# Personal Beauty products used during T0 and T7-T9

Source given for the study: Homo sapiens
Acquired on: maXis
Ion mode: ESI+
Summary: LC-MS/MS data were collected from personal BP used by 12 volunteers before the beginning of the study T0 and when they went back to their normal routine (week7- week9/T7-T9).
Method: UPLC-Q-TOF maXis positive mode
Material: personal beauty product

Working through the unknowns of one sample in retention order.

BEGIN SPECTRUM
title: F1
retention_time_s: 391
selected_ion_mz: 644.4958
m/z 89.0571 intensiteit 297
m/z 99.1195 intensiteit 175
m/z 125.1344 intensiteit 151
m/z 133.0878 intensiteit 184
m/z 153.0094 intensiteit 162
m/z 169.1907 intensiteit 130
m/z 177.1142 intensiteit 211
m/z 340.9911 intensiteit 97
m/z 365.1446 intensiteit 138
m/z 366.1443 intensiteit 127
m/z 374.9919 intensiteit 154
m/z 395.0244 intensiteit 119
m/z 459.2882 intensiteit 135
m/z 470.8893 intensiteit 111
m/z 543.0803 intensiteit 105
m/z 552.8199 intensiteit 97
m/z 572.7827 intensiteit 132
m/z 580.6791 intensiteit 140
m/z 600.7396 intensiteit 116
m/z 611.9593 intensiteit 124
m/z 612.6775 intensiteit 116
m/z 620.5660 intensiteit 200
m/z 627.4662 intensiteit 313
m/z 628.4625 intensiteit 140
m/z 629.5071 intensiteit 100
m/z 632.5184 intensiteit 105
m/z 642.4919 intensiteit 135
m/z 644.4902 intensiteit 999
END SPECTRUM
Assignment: Best ion formula, uncertain: C32H70NO11+. Some main peaks are unassigned, so the spectrum may be mixed.

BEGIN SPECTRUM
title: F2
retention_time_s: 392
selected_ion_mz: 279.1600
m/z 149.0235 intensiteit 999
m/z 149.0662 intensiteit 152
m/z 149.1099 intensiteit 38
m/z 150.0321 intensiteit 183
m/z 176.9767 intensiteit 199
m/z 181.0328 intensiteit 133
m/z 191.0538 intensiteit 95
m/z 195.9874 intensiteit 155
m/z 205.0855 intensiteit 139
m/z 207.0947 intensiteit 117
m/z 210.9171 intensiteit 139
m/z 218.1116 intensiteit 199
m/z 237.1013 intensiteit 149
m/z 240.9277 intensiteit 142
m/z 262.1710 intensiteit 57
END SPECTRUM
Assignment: Tentatively Dibutyl phthalate, CCCCOC(=O)c1ccccc1C(=O)OCCCC or a related isomer (C16H22O4, [M+H]+). Some main peaks are unassigned, so the spectrum may be mixed.

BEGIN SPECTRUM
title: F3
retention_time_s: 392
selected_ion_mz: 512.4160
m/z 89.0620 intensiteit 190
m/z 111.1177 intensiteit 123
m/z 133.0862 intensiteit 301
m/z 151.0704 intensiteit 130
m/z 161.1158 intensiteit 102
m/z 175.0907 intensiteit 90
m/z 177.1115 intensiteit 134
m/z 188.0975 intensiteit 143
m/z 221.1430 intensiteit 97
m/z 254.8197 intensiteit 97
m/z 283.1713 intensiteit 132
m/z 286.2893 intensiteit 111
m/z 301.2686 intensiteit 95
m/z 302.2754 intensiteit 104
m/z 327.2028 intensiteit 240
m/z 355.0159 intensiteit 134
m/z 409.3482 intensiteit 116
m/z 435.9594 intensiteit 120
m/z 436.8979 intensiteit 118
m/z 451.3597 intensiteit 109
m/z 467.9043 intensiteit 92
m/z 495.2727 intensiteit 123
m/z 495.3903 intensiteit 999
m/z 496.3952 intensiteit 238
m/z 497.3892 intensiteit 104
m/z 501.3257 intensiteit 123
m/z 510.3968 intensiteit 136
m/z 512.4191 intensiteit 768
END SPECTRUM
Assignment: Tentatively Dodecylheptaglycol, CCCCCCCCCCCCOCCOCCOCCOCCOCCOCCOCCO or a related isomer (C26H54O8, [M+NH4]+).

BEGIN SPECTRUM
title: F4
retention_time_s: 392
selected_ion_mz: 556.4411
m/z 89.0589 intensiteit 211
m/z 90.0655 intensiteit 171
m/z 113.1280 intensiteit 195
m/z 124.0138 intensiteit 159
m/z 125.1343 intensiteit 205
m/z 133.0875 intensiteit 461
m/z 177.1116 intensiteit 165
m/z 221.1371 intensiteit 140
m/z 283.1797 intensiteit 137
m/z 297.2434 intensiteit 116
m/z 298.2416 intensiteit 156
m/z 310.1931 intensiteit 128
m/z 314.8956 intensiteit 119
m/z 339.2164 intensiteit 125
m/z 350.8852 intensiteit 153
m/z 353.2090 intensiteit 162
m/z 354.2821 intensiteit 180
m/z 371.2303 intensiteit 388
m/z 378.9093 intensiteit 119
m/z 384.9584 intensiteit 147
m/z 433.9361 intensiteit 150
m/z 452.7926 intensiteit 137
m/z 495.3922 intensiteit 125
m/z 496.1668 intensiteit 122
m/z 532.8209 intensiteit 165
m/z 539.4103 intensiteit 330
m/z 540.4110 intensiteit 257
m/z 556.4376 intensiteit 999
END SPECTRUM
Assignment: Best ion formula, uncertain: C28H62NO9+.

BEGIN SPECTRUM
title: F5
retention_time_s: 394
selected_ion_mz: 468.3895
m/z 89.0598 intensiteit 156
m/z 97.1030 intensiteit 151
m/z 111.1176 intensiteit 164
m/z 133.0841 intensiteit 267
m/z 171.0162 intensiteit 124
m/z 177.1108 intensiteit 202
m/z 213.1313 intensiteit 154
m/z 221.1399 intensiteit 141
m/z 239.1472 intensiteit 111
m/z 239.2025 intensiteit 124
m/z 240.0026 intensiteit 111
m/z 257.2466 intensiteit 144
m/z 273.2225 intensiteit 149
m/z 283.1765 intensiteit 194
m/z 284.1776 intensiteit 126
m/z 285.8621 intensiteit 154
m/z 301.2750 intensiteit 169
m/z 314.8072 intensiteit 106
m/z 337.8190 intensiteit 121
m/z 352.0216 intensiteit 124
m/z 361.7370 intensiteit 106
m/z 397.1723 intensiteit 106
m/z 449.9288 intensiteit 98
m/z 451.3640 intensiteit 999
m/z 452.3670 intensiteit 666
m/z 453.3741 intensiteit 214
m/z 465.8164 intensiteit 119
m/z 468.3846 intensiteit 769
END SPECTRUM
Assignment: Best ion formula, uncertain: C24H54NO7+. The call may need more than this one scan.

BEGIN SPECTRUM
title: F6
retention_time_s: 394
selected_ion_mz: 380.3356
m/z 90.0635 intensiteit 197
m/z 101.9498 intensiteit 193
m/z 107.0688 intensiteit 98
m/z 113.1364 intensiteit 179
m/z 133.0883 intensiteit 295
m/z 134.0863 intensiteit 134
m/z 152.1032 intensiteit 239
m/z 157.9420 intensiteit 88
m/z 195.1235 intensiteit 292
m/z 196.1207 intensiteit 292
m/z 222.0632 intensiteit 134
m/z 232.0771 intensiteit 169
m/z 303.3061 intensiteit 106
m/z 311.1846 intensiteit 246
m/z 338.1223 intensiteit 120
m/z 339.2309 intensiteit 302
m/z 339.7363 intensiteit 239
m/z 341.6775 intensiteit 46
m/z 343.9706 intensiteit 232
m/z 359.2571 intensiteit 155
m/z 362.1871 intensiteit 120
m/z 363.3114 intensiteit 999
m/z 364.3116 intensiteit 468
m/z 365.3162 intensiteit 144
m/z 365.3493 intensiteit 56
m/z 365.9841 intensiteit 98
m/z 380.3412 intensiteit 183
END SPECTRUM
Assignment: Best ion formula, uncertain: C20H46NO5+. A better scan would help confirm this. Some main peaks are unassigned, so the spectrum may be mixed.

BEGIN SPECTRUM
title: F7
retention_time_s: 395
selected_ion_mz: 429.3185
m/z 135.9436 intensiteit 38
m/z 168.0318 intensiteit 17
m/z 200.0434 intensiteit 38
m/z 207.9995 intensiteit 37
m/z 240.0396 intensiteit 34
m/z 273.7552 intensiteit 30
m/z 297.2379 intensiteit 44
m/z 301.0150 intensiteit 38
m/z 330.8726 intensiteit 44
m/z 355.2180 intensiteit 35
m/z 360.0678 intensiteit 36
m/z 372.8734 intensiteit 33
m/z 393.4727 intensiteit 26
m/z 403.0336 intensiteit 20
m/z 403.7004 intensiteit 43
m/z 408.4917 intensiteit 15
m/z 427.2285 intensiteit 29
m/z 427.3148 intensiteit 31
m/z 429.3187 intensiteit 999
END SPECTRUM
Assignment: Best ion formula, uncertain: C22H46NaO6+. Another ion of the same compound would help confirm this.

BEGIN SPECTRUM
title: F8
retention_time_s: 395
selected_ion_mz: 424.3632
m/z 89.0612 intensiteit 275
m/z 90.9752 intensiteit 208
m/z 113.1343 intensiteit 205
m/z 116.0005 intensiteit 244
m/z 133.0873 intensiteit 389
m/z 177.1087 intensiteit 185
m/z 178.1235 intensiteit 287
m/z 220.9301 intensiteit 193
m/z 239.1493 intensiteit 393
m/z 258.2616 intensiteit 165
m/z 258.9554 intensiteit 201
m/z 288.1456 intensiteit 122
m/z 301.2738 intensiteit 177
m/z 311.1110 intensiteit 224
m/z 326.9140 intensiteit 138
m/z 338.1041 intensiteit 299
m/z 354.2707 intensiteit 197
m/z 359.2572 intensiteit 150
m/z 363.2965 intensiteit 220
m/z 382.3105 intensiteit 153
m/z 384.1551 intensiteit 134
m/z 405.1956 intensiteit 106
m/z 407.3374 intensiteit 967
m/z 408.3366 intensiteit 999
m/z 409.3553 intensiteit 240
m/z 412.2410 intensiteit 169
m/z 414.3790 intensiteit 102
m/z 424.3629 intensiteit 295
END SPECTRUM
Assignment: Best ion formula, uncertain: C22H50NO6+. Some main peaks are unassigned, so the spectrum may be mixed.

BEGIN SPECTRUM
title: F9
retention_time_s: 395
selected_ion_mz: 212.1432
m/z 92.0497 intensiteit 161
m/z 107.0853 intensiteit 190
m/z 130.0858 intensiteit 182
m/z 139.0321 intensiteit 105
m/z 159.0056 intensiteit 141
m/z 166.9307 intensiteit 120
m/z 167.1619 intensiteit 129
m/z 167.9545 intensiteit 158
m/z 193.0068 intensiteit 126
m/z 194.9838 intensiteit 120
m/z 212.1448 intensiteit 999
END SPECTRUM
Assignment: Best ion formula, uncertain: C15H18N+.

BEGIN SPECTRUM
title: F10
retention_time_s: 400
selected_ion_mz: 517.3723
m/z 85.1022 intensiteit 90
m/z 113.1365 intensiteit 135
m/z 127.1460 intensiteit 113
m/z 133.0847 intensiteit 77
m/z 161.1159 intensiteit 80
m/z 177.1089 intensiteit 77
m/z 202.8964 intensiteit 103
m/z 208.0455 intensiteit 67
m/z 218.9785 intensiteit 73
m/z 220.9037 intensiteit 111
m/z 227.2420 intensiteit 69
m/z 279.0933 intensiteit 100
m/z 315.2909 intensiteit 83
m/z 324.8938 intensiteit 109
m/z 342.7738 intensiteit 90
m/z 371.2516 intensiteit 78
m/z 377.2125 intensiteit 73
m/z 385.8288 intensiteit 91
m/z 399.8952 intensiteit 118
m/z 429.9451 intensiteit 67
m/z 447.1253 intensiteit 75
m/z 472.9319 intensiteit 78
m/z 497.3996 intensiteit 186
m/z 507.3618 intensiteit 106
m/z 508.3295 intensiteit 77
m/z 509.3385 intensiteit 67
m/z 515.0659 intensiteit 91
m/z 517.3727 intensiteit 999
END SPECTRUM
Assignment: Best ion formula, uncertain: C26H54NaO8+. Another ion of the same compound would help confirm this.

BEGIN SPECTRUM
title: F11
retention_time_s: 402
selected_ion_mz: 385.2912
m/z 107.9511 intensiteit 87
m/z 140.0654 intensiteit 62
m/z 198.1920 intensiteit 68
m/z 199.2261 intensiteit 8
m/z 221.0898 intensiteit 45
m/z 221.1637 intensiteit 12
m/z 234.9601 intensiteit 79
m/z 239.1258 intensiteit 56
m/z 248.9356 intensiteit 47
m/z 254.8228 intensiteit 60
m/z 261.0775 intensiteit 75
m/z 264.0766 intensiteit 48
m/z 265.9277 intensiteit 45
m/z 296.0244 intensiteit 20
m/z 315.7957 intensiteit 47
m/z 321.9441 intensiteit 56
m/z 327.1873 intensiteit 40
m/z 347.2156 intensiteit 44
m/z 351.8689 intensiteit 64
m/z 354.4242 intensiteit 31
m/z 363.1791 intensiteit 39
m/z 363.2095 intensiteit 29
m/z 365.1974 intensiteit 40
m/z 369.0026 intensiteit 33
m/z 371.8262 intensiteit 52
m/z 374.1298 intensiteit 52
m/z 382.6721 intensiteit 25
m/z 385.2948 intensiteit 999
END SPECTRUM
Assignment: Best ion formula, uncertain: C20H42NaO5+. Another ion of the same compound would help confirm this.

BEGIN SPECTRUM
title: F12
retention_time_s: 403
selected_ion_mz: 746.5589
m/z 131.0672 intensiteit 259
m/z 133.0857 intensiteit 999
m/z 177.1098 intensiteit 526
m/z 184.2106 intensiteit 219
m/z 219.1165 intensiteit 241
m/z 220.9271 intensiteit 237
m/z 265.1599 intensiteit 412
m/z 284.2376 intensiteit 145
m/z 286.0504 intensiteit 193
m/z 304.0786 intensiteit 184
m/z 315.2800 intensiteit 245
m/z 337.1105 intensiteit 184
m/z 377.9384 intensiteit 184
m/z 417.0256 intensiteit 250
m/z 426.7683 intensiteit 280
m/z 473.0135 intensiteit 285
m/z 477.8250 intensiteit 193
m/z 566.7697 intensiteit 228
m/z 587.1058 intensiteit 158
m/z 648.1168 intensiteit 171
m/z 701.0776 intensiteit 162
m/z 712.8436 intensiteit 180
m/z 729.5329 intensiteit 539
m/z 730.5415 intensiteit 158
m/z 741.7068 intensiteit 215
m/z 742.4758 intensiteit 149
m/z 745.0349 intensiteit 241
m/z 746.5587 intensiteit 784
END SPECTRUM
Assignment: Best ion formula, uncertain: C37H80NO13+. The call may need more than this one scan. Some main peaks are unassigned, so the spectrum may be mixed.

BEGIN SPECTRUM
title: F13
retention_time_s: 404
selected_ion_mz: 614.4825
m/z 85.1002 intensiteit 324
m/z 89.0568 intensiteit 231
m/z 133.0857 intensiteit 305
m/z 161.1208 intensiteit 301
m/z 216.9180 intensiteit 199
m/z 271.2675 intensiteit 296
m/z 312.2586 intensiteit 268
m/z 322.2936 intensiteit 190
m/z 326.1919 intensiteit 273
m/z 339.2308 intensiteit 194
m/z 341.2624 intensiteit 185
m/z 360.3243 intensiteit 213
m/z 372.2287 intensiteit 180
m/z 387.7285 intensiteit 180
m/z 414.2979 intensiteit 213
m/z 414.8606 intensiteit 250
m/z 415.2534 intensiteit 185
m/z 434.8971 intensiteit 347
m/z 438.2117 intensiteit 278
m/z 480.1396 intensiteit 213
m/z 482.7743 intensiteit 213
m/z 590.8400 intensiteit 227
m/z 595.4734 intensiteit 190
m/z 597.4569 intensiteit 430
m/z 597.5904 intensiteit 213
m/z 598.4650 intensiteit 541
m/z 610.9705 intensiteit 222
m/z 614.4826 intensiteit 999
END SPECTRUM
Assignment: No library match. Formula: undetermined. Neutral losses: NH3 to 597.4569.

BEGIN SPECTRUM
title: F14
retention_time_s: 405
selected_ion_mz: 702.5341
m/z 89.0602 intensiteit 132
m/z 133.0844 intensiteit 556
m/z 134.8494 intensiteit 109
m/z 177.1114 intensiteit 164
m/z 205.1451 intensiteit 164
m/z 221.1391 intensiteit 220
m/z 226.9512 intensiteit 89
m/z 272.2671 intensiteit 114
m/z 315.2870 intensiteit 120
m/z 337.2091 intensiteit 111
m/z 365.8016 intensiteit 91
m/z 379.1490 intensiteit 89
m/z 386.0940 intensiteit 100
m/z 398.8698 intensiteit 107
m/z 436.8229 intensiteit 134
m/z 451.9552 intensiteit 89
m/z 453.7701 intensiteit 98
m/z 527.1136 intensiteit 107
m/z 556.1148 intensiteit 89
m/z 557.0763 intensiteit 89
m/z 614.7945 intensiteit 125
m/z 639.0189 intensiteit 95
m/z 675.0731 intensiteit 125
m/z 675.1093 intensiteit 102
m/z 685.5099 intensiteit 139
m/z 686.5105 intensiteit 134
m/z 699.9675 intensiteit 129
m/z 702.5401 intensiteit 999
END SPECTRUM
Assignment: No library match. Formula: undetermined. Neutral losses: NH3 to 685.5099.

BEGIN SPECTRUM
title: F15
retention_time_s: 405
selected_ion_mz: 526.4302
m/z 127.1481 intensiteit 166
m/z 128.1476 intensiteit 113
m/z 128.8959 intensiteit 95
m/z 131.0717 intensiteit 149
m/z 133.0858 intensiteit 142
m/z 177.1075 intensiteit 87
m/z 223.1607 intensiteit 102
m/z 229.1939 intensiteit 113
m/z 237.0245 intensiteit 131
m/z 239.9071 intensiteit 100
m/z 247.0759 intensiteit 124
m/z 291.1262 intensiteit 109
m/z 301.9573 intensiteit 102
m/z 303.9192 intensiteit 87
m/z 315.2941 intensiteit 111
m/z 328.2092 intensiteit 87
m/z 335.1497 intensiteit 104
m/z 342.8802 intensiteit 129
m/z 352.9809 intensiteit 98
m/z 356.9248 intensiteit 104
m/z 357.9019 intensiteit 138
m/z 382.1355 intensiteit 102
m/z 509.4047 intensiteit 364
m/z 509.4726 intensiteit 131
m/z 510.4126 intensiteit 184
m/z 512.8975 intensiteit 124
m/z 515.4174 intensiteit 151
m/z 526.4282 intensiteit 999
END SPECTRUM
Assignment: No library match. Formula: undetermined. Neutral losses: NH3 to 509.4047.
